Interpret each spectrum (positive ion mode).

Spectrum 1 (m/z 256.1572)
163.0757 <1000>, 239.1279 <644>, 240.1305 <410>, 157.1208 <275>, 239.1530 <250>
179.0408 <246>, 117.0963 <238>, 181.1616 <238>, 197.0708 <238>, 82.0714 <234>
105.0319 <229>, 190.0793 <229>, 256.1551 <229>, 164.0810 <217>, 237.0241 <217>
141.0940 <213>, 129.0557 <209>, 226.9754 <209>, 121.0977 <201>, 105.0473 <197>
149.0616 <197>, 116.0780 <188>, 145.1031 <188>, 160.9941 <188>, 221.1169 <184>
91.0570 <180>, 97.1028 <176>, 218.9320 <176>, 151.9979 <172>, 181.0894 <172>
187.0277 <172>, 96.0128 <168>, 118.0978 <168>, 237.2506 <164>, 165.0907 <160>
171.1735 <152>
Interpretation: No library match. No formula scored well. tR 2.2 min.

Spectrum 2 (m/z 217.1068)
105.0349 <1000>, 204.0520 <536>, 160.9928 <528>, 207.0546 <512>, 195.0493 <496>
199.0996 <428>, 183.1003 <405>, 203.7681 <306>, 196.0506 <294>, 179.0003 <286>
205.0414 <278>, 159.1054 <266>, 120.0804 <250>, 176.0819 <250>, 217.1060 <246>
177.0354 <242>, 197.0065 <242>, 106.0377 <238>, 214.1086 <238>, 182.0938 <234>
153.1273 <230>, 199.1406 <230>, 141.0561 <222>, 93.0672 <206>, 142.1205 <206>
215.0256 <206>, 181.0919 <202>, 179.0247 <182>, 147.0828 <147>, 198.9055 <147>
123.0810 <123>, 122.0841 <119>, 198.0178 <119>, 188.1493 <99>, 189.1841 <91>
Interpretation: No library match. No formula scored well. Fragments with one fitting formula: 120.0804 C8H10N+. tR 2.3 min.

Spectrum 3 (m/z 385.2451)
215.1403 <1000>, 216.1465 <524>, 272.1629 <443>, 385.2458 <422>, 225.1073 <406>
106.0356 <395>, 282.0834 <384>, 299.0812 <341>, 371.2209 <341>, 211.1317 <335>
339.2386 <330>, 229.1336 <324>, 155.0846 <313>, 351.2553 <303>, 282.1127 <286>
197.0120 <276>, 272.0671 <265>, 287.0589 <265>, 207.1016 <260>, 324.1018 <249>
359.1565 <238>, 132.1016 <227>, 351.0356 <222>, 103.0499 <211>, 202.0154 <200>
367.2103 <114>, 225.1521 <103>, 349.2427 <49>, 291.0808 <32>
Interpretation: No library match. No formula scored well. Losses from the precursor: H2S to 351.2553, CH2O2 to 339.2386. Fragments with one fitting formula: 155.0846 C12H11+, 132.1016 C6H14NO2+. tR 2.4 min.

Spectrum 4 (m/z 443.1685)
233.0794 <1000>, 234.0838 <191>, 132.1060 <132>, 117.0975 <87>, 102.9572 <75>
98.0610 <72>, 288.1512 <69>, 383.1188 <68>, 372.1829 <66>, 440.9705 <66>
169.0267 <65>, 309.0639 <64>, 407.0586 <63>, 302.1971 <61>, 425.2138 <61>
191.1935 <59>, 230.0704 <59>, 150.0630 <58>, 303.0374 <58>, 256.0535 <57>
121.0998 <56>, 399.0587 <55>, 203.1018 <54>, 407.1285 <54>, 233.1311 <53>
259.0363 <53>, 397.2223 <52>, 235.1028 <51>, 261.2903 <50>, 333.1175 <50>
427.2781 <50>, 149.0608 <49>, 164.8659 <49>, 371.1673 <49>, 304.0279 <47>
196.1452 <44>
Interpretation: Tentative composition C22H28NaO8+. Confidence 0.88. tR 2.7 min.
Fragment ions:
- m/z 121.0998 C9H13+
- m/z 233.0794 C13H13O4+
- m/z 233.1311 C18H17+

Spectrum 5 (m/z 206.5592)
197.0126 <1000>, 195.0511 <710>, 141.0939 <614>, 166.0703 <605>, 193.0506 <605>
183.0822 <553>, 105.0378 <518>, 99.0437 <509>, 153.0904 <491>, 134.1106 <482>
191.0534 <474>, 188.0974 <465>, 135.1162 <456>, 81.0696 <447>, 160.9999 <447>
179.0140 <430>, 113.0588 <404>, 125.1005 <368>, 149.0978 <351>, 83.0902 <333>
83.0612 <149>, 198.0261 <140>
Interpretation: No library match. No formula scored well. tR 2.7 min.

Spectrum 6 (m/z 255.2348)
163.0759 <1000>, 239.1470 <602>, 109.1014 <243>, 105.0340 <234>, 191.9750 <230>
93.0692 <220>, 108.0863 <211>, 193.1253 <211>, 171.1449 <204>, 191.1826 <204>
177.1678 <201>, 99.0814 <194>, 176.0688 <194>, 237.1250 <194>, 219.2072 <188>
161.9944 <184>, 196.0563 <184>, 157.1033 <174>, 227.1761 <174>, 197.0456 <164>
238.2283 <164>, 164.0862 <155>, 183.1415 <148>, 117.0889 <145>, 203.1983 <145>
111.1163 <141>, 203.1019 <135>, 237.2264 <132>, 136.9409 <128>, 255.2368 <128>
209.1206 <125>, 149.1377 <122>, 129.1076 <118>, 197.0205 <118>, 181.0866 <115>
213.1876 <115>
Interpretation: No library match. No formula scored well. Losses from the precursor: C3H6 to 213.1876. tR 2.7 min.

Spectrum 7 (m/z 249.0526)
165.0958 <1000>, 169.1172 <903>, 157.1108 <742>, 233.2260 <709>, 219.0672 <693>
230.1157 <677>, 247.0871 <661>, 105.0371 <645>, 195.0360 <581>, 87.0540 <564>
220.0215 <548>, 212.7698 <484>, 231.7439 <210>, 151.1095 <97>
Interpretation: Tentative composition C14H10NaO3+. Much of the strong signal is not assigned to this ion. tR 2.8 min.

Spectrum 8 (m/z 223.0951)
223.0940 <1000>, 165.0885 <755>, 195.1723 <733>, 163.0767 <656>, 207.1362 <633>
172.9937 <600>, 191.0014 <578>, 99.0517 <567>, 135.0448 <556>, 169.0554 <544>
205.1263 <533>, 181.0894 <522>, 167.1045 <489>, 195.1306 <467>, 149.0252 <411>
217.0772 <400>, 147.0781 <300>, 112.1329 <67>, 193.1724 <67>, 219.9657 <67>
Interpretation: Tentative composition C10H16NaO4+. This ion alone may not settle the call. tR 2.9 min.

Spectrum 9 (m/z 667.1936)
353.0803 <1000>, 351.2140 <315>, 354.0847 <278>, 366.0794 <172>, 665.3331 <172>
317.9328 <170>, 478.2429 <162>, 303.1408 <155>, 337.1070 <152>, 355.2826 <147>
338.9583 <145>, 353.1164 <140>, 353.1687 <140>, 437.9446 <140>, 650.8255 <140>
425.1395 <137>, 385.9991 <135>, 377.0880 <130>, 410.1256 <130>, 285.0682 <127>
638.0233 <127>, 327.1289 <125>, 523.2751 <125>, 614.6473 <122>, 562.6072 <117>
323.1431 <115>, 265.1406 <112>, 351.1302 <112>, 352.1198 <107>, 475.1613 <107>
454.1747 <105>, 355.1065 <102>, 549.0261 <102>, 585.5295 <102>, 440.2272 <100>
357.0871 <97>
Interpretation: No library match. Ranked ion formulas (unconfirmed): C24H35N4O18+ (82% of fragment height). tR 3.0 min.

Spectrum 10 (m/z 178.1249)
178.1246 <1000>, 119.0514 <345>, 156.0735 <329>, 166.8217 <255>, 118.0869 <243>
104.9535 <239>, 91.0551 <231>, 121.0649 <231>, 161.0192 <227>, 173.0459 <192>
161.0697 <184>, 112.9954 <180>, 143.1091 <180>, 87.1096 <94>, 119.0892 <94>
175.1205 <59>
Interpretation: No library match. No formula scored well. Losses from the precursor: C3H9N to 119.0514. tR 3.0 min.

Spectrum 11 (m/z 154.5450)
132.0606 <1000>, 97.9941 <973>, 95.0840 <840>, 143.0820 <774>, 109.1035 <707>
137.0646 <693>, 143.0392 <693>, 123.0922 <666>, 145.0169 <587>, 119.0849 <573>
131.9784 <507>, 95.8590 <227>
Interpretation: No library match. No formula scored well. tR 3.0 min.

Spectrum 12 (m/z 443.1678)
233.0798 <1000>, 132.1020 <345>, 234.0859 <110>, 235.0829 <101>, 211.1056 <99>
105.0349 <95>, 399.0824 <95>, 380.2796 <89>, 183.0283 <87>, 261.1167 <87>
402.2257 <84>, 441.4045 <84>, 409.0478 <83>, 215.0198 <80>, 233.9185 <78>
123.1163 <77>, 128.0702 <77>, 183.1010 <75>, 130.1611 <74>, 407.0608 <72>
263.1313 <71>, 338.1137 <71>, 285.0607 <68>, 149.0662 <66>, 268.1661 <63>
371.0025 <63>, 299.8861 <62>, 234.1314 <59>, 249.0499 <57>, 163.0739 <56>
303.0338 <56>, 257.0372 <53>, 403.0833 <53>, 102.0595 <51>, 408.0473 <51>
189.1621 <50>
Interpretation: Tentative composition C22H28NaO8+. Confidence 0.70. tR 3.4 min.
Fragment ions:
- m/z 123.1163 C9H15+
- m/z 163.0739 C10H11O2+
- m/z 183.0283 C8H7O5+
- m/z 183.1010 C10H15O3+
- m/z 189.1621 C14H21+
- m/z 233.0798 C13H13O4+
- m/z 249.0499 C14H10NaO3+
- m/z 285.0607 C12H13O8+

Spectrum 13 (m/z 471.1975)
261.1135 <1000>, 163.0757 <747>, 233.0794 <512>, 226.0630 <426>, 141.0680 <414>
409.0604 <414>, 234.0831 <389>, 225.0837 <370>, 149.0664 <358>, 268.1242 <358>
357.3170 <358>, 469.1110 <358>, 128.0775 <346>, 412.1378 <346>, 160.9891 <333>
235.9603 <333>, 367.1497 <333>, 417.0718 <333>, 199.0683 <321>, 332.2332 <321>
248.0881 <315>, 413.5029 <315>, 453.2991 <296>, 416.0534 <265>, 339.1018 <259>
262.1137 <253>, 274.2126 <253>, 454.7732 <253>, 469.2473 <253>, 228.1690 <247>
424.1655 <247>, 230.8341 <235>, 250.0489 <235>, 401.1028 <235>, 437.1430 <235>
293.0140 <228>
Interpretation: Tentative composition C24H32NaO8+. This scan alone may not settle the call. Much of the strong signal is not assigned to this ion. tR 3.5 min.

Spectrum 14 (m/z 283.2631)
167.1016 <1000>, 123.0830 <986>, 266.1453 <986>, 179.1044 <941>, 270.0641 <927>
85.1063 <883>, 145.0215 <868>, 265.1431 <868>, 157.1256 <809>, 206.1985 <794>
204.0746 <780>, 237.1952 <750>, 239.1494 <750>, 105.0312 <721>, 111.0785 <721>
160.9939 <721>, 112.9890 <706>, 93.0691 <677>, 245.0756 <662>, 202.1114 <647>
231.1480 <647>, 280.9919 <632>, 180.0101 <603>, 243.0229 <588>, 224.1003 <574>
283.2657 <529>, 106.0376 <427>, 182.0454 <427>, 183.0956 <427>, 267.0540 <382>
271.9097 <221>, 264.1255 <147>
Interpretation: Tentative composition C18H35O2+. Much of the strong signal is not assigned to this ion. tR 3.6 min.

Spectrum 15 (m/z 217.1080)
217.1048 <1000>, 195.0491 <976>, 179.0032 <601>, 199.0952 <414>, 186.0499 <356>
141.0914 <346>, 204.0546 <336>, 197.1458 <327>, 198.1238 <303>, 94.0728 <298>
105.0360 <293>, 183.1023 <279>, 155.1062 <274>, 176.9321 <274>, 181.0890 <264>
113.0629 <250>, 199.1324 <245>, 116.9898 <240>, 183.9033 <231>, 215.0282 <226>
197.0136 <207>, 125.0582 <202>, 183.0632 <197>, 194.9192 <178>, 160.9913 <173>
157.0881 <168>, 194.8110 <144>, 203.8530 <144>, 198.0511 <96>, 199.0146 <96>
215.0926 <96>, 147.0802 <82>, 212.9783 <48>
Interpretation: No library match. No formula scored well. Fragments with one fitting formula: 155.1062 C9H15O2+, 141.0914 C8H13O2+. tR 3.6 min.

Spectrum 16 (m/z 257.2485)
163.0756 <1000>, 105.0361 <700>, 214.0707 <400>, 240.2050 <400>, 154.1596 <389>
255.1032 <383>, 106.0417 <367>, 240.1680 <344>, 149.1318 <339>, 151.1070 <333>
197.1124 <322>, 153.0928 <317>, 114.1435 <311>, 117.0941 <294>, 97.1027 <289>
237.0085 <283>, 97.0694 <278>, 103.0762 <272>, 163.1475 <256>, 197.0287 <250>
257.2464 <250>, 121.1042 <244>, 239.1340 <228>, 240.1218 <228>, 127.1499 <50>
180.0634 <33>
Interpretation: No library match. No formula scored well. tR 3.9 min.

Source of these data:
Source: Homo sapiens
Acquired on: maXis
Preparation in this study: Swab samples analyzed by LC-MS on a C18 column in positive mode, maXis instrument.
Material: surfboard swab
Method: C18 column, positive mode, maXis
Dataset: Surferbiome London
Accession: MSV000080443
